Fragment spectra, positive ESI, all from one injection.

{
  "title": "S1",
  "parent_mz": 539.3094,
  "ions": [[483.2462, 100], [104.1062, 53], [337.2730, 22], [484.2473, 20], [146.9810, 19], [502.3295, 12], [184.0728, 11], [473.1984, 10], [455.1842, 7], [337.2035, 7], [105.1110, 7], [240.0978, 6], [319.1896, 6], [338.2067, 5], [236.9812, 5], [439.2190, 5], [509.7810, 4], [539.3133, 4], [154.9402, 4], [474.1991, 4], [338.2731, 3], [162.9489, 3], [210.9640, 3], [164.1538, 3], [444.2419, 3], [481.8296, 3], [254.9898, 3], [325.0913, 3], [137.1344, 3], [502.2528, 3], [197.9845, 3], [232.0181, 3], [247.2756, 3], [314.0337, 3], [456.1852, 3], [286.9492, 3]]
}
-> Precursor loses C4H8 to 483.2462. Small ions: 104.1062 C5H14NO+. It comes off at 339 s.

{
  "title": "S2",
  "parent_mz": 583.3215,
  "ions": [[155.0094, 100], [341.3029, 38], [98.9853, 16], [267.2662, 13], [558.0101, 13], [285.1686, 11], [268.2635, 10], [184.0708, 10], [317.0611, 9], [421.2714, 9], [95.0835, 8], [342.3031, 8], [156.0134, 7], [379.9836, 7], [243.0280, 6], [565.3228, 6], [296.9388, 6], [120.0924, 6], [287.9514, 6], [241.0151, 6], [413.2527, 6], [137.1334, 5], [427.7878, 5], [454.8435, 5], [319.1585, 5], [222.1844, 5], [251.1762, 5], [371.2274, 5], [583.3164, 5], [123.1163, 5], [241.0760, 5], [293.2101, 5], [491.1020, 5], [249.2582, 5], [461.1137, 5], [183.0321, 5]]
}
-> Likely the lipid LPI 18:0 (C27H53O12P, [M+H-H2O]+). This scan alone may not settle the call. It comes off at 388 s.
Fragment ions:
- 98.9853 H4O4P+
- 123.1163 C9H15+
- 137.1334 C10H17+
- 155.0094 C3H8O5P+
- 243.0280 C13H7O5+
- 249.2582 C18H33+
- 251.1762 C12H28O3P+
- 267.2662 C18H35O+
- 285.1686 C15H25O5+
- 293.2101 C18H29O3+
- 341.3029 C21H41O3+
- 413.2527 C22H37O7+
- 421.2714 C21H42O6P+
- 583.3164 precursor

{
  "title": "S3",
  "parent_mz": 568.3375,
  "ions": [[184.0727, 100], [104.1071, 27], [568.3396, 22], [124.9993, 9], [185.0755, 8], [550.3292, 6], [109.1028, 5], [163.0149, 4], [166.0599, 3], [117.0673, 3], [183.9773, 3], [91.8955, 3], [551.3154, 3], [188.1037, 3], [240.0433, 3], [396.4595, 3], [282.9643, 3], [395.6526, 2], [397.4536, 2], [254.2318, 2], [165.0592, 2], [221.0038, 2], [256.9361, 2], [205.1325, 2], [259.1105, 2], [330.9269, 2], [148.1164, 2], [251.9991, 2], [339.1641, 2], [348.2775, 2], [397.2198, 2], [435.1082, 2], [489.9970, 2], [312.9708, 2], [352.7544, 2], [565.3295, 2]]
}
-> Likely the lipid LPC 22:6 (C30H50NO7P, [M+H]+). It comes off at 344 s.
Fragment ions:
- 104.1071 C5H14NO+
- 124.9993 C2H6O4P+
- 163.0149 C5H8O4P+
- 184.0727 C5H15NO4P+
- 550.3292 C30H49NO6P+ (loss of H2O)
- 568.3396 precursor

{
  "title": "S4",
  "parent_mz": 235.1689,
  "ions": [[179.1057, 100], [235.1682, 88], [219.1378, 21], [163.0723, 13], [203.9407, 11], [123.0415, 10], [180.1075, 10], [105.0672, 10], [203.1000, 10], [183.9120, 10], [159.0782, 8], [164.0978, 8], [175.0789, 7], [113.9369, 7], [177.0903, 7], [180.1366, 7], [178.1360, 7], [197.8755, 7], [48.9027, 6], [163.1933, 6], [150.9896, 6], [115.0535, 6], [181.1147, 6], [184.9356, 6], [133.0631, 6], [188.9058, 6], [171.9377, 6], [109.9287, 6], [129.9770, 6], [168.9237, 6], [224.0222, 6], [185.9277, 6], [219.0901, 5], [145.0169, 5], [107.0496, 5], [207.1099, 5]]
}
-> Likely formula C15H22O2 ([M+H]+, ion C15H23O2+). It comes off at 360 s.
Fragment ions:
- 107.0496 C7H7O+
- 115.0535 C9H7+
- 133.0631 C9H9O+
- 177.0903 C11H13O2+ (loss of C4H10)
- 179.1057 C11H15O2+ (loss of C4H8)
- 219.1378 C14H19O2+ (loss of CH4)
- 235.1682 precursor

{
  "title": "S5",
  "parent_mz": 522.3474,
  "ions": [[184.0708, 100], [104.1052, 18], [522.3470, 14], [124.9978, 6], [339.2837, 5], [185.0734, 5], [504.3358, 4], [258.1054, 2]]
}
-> No annotation. It comes off at 368 s.

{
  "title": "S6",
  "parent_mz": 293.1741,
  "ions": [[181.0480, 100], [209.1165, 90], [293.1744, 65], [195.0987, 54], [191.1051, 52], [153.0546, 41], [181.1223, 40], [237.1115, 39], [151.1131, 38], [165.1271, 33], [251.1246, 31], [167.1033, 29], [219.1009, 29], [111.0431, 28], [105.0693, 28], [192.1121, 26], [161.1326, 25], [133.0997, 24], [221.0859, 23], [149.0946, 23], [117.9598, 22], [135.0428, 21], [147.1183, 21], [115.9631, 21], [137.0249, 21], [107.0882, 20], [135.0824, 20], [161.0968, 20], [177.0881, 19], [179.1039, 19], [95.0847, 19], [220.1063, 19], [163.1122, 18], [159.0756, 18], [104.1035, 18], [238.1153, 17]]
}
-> Likely formula C17H24O4 ([M+H]+, ion C17H25O4+). It comes off at 387 s.
Fragment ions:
- 95.0847 C7H11+
- 105.0693 C8H9+
- 111.0431 C6H7O2+
- 133.0997 C10H13+
- 135.0428 C8H7O2+
- 149.0946 C10H13O+
- 153.0546 C8H9O3+
- 161.0968 C11H13O+
- 161.1326 C12H17+
- 163.1122 C11H15O+
- 165.1271 C11H17O+
- 181.0480 C9H9O4+
- 181.1223 C11H17O2+
- 191.1051 C12H15O2+
- 209.1165 C12H17O3+ (loss of C5H8O)
- 219.1009 C13H15O3+ (loss of C4H10O)
- 237.1115 C13H17O4+ (loss of C4H8)
- 293.1744 precursor

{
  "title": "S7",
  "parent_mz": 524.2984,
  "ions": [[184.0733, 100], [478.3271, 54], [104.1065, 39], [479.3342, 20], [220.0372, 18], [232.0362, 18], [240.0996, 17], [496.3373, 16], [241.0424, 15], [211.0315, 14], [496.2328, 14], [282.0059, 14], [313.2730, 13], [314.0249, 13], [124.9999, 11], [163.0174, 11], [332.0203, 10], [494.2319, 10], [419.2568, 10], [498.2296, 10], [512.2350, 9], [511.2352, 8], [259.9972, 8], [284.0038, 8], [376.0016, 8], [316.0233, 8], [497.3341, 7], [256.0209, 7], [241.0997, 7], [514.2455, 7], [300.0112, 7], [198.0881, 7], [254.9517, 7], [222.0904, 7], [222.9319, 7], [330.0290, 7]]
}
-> Likely formula C24H46NO9P ([M+H]+, ion C24H47NO9P+). Class: Glycerophospholipids. This scan alone may not settle the call. It comes off at 355 s.
Fragment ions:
- 104.1065 C5H14NO+
- 124.9999 C2H6O4P+
- 184.0733 C5H15NO4P+
- 198.0881 C6H17NO4P+
- 222.0904 C15H12NO+
- 232.0362 C8H11NO5P+
- 256.0209 C6H11NO8P+
- 313.2730 C19H37O3+
- 419.2568 C21H40O6P+

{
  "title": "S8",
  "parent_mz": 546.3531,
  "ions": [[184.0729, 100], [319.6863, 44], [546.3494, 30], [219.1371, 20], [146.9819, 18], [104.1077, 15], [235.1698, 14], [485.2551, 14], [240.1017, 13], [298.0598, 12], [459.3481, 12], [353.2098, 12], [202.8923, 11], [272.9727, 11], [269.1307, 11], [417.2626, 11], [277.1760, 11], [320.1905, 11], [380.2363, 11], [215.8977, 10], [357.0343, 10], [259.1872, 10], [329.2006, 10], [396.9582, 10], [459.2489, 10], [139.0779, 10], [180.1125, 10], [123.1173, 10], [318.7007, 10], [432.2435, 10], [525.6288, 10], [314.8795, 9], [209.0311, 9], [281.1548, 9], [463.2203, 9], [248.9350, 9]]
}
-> Best ion formula, uncertain: C28H53NO7P+. Class: Glycerophospholipids. It comes off at 362 s.
Fragment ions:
- 104.1077 C5H14NO+
- 123.1173 C9H15+
- 184.0729 C5H15NO4P+
- 219.1371 C14H19O2+
- 235.1698 C15H23O2+
- 240.1017 C15H14NO2+
- 281.1548 C19H21O2+
- 353.2098 C16H34O6P+
- 459.2489 C23H40O7P+ (loss of C5H13N)
- 546.3494 precursor

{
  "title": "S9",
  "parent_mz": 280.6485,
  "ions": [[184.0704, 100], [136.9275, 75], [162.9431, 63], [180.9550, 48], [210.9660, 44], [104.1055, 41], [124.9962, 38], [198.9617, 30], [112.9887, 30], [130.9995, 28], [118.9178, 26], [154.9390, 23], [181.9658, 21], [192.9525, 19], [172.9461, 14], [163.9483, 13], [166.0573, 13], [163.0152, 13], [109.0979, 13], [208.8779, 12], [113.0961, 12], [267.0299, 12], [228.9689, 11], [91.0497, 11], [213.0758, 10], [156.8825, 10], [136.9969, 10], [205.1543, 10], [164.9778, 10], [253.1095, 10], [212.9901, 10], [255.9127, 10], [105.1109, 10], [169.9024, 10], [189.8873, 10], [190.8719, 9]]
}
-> Likely inorganic or metal-containing ion. It comes off at 372 s.

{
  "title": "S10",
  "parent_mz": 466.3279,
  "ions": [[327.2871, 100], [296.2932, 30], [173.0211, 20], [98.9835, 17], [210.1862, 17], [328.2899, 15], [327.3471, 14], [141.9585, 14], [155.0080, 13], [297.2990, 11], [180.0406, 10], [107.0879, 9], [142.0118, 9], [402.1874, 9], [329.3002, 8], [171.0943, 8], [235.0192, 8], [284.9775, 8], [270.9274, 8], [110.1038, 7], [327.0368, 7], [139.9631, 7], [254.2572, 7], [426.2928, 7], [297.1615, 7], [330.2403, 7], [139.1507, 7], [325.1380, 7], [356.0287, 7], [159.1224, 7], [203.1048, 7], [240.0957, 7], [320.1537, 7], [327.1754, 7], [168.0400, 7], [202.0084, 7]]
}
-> Tentatively the lipid LPE O-18:1 (C23H48NO6P, [M+H]+). This scan alone may not settle the call. It comes off at 376 s.
Fragment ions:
- 98.9835 H4O4P+
- 173.0211 C3H10O6P+
- 180.0406 C5H11NO4P+
- 203.1048 C13H15O2+
- 210.1862 C13H24NO+
- 296.2932 C19H38NO+
- 327.2871 C20H39O3+
- 330.2403 C21H32NO2+

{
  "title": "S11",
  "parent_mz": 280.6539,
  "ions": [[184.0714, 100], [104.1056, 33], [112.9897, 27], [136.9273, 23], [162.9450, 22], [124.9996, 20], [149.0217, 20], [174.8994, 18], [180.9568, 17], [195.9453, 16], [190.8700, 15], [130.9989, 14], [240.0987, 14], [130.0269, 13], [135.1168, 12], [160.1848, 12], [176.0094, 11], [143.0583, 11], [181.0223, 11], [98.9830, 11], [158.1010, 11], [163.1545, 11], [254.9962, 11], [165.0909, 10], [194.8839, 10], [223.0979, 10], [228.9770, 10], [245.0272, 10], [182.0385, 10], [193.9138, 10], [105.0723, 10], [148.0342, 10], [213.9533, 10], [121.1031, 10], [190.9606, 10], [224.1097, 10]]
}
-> Likely inorganic or metal-containing ion. This scan alone may not settle the call. It comes off at 377 s.

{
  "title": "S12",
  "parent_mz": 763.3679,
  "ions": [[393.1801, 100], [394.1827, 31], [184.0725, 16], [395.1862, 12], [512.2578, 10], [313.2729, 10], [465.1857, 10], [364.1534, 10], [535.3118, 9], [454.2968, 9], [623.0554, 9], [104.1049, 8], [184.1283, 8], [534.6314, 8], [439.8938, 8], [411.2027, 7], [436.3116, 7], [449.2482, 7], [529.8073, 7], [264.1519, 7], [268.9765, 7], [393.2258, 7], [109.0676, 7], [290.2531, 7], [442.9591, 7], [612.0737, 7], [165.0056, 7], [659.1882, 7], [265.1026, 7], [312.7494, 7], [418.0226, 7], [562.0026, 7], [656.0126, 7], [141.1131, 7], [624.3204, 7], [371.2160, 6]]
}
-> Best ion formula, uncertain: C38H62NaO10P2+. This ion alone may not settle the call. It comes off at 350 s.
Fragment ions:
- 313.2729 C19H37O3+

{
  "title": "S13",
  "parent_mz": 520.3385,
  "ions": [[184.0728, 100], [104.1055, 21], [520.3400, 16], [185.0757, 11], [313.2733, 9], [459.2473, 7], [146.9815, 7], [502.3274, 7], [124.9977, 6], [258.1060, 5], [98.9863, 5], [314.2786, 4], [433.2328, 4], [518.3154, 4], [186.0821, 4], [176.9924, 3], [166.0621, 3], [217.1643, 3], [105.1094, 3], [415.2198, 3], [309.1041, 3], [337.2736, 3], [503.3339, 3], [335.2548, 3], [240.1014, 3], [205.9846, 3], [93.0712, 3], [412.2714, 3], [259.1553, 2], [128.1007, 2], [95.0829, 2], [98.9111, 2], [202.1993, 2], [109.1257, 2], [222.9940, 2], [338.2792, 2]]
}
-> Likely formula C26H50NO7P ([M+H]+, ion C26H51NO7P+). Class: Glycerophospholipids. It comes off at 344 s.
Fragment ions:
- 104.1055 C5H14NO+
- 184.0728 C5H15NO4P+
- 313.2733 C19H37O3+
- 433.2328 C21H38O7P+ (loss of C5H13N)
- 502.3274 C26H49NO6P+ (loss of H2O)
- 520.3400 precursor

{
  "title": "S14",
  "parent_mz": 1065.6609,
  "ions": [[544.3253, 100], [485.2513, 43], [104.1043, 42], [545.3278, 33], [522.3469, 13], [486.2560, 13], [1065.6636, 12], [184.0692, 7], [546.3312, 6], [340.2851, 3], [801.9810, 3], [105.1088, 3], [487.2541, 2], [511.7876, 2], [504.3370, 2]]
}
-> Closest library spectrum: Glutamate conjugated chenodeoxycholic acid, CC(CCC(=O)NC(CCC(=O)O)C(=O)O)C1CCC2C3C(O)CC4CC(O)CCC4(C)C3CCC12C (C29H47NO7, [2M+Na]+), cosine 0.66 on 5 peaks; too weak to name it. It comes off at 371 s.

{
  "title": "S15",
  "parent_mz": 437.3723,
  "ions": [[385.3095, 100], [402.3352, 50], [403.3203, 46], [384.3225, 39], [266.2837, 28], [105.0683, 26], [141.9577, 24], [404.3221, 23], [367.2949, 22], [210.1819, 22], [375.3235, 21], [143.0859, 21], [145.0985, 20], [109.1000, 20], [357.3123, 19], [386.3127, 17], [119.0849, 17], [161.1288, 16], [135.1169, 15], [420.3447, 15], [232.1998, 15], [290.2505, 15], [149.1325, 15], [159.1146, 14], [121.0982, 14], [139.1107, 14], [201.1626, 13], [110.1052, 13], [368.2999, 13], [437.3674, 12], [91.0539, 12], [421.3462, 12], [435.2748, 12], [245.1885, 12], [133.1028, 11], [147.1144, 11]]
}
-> Precursor loses NH3 to 420.3447, H2O + NH3 to 402.3352. Ranked ion formulas (unconfirmed): C26H49N2O3+ 0.74. Top candidate: [M+H]+ of C26H48N2O3. Under C26H49N2O3+: peaks explained: 420.3447 C26H46NO3+, 402.3352 C26H44NO2+, 384.3225 C26H42NO+, 375.3235 C25H43O2+, 367.2949 C21H39N2O3+, 266.2837 C18H36N+, 201.1626 C15H21+, 161.1288 C7H17N2O2+, 149.1325 C11H17+, 143.0859 C11H11+, 139.1107 C9H15O+, 135.1169 C10H15+, 119.0849 C9H11+, 109.1000 C8H13+, 105.0683 C8H9+, 91.0539 C7H7+. It comes off at 373 s.

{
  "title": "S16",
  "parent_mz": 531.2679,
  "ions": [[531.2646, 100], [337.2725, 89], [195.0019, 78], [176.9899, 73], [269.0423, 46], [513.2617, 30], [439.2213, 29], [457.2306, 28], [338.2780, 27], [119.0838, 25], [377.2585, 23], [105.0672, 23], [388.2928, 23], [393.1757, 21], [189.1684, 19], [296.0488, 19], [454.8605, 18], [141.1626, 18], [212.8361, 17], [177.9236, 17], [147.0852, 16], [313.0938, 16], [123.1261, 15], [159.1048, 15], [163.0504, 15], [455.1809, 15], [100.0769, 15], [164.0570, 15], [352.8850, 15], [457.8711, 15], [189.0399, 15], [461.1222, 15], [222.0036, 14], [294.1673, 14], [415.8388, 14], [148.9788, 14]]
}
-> Best ion formula, uncertain: C24H45NaO9P+. Class: Glycerophospholipids. It comes off at 347 s.
Fragment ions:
- 141.1626 C10H21+
- 189.0399 C7H9O6+
- 195.0019 C3H9NaO6P+
- 513.2617 C24H43NaO8P+ (loss of H2O)
- 531.2646 precursor

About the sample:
Organism or sample type: Homo sapiens
Instrument: maXis
Study design: Human gastrointestinal mucosal biopsies and stool were profiled by untargeted LC-MS metabolomics. Aqueous and organic extraction fractions were measured separately.
Method: organic extract, maXis
Material: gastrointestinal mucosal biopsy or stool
Study: Human dataset
Keywords: Human, Gastrointestinal tract
